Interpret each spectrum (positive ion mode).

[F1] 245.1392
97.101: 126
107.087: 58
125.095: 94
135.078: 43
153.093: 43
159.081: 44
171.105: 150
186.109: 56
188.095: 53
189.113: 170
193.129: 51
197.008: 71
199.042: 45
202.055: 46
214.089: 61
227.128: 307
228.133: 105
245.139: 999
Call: Best ion formula, uncertain: C12H21O5+. It comes off at 187 s.

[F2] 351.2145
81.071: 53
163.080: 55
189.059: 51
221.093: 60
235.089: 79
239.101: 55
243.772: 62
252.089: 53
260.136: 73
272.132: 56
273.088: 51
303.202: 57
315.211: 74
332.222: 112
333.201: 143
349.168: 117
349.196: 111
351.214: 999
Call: Best ion formula, uncertain: C18H32NaO5+. The call may need more than this one scan. It comes off at 211 s.

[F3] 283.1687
85.072: 84
105.036: 120
107.049: 999 C7H7O+
110.061: 84
127.082: 90
140.052: 87
153.129: 87 C10H17O+
155.111: 80
179.060: 80
189.125: 224
190.132: 80
217.056: 91
231.059: 84
261.137: 83
262.024: 80
264.140: 200
265.136: 91
272.054: 87
Call: Best ion formula, uncertain: C19H23O2+. A better scan would help confirm this. It comes off at 220 s.

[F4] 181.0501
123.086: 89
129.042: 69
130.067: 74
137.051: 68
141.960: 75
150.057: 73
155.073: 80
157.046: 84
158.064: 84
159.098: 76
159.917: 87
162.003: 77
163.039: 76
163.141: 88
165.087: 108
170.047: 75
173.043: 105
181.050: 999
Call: Best ion formula, uncertain: C9H9O4+. A better scan would help confirm this. It comes off at 174 s.

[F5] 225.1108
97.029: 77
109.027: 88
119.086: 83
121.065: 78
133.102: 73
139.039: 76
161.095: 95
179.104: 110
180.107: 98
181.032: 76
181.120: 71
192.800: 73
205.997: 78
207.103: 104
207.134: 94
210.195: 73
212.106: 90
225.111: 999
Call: Composition C10H18NaO4+; not identified further. Another ion of the same compound would help confirm this. It comes off at 215 s.

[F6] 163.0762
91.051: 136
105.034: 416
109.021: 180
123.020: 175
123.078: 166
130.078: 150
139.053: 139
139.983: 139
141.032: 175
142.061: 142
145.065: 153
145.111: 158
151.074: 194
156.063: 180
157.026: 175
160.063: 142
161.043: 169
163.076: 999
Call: Best ion formula, uncertain: C10H11O2+. May be an in-source fragment. Much of the strong signal is not assigned to this ion. It comes off at 211 s.

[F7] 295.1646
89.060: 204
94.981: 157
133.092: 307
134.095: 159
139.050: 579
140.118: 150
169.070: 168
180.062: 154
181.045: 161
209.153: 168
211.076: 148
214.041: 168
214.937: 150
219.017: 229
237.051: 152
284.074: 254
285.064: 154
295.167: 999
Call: By mass alone: 89.060 C4H9O2+. Formula: undetermined. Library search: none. It comes off at 180 s.

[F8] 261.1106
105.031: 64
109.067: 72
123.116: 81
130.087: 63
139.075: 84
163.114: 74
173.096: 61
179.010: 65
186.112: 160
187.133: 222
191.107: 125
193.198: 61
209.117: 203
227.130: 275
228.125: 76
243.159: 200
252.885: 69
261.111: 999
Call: Best ion formula, uncertain: C13H18NaO4+. Another ion of the same compound would help confirm this. It comes off at 205 s.

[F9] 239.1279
95.088: 103
105.037: 192
117.090: 167 C6H13O2+
123.113: 89
128.118: 107
133.091: 92
153.038: 83
155.106: 91 C9H15O2+
158.002: 83
159.101: 86 C8H15O3+
163.077: 999 C10H11O2+
178.046: 107
195.054: 85
204.055: 85
207.094: 101
208.082: 107
215.060: 97
227.103: 104
Call: Best ion formula, uncertain: C13H19O4+. It comes off at 197 s.

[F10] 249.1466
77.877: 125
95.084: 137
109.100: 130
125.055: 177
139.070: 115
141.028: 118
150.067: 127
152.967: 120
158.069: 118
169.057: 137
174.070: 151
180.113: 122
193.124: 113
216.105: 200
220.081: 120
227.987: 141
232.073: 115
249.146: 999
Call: Best ion formula, uncertain: C13H22NaO3+. Another ion of the same compound would help confirm this. It comes off at 215 s.

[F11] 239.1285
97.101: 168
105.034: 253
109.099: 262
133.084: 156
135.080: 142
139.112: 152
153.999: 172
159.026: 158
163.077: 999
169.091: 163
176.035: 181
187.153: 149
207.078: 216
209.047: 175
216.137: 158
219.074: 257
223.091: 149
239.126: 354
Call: Best ion formula, uncertain: C13H19O4+. A better scan would help confirm this. Much of the strong signal is not assigned to this ion. It comes off at 199 s.

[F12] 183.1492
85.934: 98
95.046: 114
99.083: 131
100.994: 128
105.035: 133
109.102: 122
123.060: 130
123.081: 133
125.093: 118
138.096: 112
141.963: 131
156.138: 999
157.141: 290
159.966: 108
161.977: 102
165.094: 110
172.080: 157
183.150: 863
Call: Composition C10H19N2O+; not identified further. A better scan would help confirm this. It comes off at 202 s.

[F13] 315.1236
105.034: 152 C7H5O+
107.049: 162 C7H7O+
118.100: 59
132.926: 60
133.067: 190
137.059: 149 C8H9O2+
149.060: 999 C9H9O2+
150.063: 206
220.086: 95
221.129: 61
237.092: 94 C16H13O2+
245.068: 69
263.082: 141
274.193: 73
288.134: 68
295.139: 121
296.138: 118
296.181: 69
Call: Ion C18H19O5+, likely [M+H]+ of C18H18O5; structure open. It comes off at 198 s.
Possible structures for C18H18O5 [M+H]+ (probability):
Diethylene glycol dibenzoate, O=C(OCCOCCOC(=O)c1ccccc1)c1ccccc1 (13%)
something else (87%)

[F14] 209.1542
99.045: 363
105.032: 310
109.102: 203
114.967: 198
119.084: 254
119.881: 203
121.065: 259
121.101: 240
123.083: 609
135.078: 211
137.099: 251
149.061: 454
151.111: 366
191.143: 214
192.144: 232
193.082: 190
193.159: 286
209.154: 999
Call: Best ion formula, uncertain: C13H21O2+. Much of the strong signal is not assigned to this ion. It comes off at 183 s.

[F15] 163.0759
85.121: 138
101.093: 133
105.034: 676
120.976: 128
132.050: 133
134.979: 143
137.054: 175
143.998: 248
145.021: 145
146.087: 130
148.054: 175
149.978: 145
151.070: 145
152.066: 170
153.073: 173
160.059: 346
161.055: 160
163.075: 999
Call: Best ion formula, uncertain: C10H11O2+. Much of the strong signal is not assigned to this ion. It comes off at 209 s.

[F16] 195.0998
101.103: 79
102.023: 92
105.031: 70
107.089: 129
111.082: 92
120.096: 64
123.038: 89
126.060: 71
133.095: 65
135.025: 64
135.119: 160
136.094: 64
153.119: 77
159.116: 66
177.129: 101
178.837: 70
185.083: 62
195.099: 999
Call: Composition C9H16NaO3+; not identified further. Another ion of the same compound would help confirm this. It comes off at 204 s.

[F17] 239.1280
81.075: 99
83.048: 104 C5H7O+
95.050: 107 C6H7O+
105.033: 439 C7H5O+
129.055: 116 C6H9O3+
133.092: 130
158.054: 105
163.076: 999 C10H11O2+
163.111: 112 C11H15O+
164.079: 275
170.189: 112
171.062: 112
195.051: 100
201.067: 102
206.159: 114
207.111: 190
221.153: 112
229.072: 185
Call: Best ion formula, uncertain: C13H19O4+. It comes off at 210 s.
Possible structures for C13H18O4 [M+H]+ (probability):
1-(2-hydroxypropoxy)propan-2-yl benzoate, CC(O)COCC(C)OC(=O)c1ccccc1 (18%)
1-(1-hydroxypropan-2-yloxy)propan-2-yl benzoate, CC(CO)OCC(C)OC(=O)c1ccccc1 (8%)
something else (74%)

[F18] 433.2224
107.050: 274 C7H7O+
108.053: 155
131.049: 237 C9H7O+
133.065: 130 C9H9O+
157.095: 131
173.060: 228 C11H9O2+
185.066: 157 C5H13O7+
187.115: 321
213.127: 130 C15H17O+
261.108: 217
275.188: 127 C14H27O5+
307.170: 999 C21H23O2+
308.176: 138
313.145: 165 C19H21O4+
334.119: 146
349.179: 173 C23H25O3+
361.185: 203
362.180: 176
Call: Ion C24H33O7+, likely [M+H]+ of C24H32O7; structure open. A better scan would help confirm this. It comes off at 222 s.

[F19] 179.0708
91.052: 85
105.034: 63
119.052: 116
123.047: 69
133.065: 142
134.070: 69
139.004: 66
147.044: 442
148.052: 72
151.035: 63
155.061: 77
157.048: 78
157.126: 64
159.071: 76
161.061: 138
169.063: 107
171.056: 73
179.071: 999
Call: Ion C10H11O3+, likely [M+H]+ of C10H10O3; structure open. It comes off at 186 s.

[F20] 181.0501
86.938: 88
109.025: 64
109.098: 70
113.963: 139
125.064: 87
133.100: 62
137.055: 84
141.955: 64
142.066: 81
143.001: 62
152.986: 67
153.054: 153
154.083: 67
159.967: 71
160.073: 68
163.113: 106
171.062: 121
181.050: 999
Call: Best ion formula, uncertain: C9H9O4+. It comes off at 180 s.

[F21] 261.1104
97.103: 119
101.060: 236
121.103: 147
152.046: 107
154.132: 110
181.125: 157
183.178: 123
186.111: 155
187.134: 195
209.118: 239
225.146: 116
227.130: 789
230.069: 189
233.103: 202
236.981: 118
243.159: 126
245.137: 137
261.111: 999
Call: Best ion formula, uncertain: C13H18NaO4+. Another ion of the same compound would help confirm this. Much of the strong signal is not assigned to this ion. It comes off at 204 s.

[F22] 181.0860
105.034: 999 C7H5O+
106.038: 75
123.044: 340 C7H7O2+
156.141: 77
158.056: 43
163.078: 210
175.024: 43
181.085: 240 C10H13O3+ precursor
Call: Ion C10H13O3+, likely [M+H]+ of C10H12O3; structure open. A better scan would help confirm this. It comes off at 209 s.
Possible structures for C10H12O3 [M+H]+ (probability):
3-hydroxypropyl benzoate, O=C(OCCCO)c1ccccc1 (24%)
2-hydroxypropyl benzoate, CC(O)COC(=O)c1ccccc1 (8%)
something else (68%)

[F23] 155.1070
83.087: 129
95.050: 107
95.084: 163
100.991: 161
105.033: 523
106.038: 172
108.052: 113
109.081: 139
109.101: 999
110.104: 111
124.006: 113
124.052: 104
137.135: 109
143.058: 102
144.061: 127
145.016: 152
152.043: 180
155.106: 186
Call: Composition C9H15O2+; not identified further. Much of the strong signal is not assigned to this ion. It comes off at 206 s.

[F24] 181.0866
95.049: 55 C6H7O+
105.034: 999 C7H5O+
106.037: 85
112.117: 47
123.044: 297 C7H7O2+
157.051: 64
159.969: 43
163.075: 71 C10H11O2+
164.077: 40
181.086: 214 C10H13O3+ precursor
Call: Ion C10H13O3+, likely [M+H]+ of C10H12O3; structure open. It comes off at 210 s.
Possible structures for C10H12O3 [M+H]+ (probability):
2-hydroxypropyl benzoate, CC(O)COC(=O)c1ccccc1 (38%)
ethoxymethyl benzoate, CCOCOC(=O)c1ccccc1 (5%)
something else (57%)

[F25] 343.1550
99.043: 76 C5H7O2+
105.034: 311 C7H5O+
137.060: 158 C8H9O2+
163.075: 999 C10H11O2+
169.051: 292 C8H9O4+
170.056: 124
171.064: 128
172.135: 98
181.049: 158 C9H9O4+
212.128: 84
213.031: 74
217.094: 82
243.061: 74
261.108: 74
289.183: 86
323.210: 73
325.095: 97
341.157: 259
Call: Likely Di(propylene glycol) dibenzoate, CC(COCC(C)OC(=O)c1ccccc1)OC(=O)c1ccccc1 or a close isomer (C20H22O5, [M+H]+). It comes off at 199 s.
Possible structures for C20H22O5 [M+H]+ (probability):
Di(propylene glycol) dibenzoate, CC(COCC(C)OC(=O)c1ccccc1)OC(=O)c1ccccc1 (47%)
2-(2-benzoyloxypropoxy)propyl benzoate, CC(COC(=O)c1ccccc1)OCC(C)OC(=O)c1ccccc1 (9%)
3-(3-benzoyloxypropoxy)propyl benzoate, O=C(OCCCOCCCOC(=O)c1ccccc1)c1ccccc1 (7%)
something else (37%)

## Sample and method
Organism: Homo sapiens
MS platform: maXis (Bruker Daltonics maXis series)
Study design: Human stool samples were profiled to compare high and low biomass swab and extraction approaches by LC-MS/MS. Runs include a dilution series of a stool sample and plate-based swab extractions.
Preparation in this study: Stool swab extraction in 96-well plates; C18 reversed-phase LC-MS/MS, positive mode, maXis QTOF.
Sample: material: human stool
Study: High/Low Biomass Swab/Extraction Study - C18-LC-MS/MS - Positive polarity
